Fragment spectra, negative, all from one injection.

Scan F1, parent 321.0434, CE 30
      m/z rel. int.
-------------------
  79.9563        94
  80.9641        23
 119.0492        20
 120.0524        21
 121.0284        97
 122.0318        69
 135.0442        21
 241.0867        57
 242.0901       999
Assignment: Likely formula C15H14O6S ([M-H]-, ion C15H13O6S-). Much of the strong signal is not assigned to this ion. Retention 32 s.

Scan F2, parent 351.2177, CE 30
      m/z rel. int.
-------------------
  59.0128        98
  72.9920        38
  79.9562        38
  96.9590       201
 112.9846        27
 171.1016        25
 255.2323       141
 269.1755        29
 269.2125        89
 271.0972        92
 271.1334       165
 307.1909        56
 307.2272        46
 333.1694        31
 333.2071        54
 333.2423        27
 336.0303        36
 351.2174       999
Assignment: Tentative composition C20H31O5-. Retention 35 s.

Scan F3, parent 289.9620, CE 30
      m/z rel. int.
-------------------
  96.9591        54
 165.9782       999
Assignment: Likely formula C9H9NO4S3 ([M-H]-, ion C9H8NO4S3-). Likely class: Benzothiazoles. Retention 33 s.
Possible structures for C9H9NO4S3 [M-H]- (probability): O=S(=O)(O)OCCSc1nc2ccccc2s1 (in silico) (0.21); something else (0.79)
Fragment ions: m/z 96.9591 HO4S-; m/z 165.9782 C7H4NS2-

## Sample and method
Organism: Mus musculus
MS platform: Thermo Q Exactive HF-X Orbitrap
Preparation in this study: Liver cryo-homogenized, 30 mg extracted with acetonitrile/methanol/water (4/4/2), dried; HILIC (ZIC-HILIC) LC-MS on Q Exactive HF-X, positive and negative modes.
Sample: treatment: fed (control); material: Liver; extract: acetonitrile/methanol/water 4/4/2; method: HILIC negative mode; genotype: wild type
Dataset: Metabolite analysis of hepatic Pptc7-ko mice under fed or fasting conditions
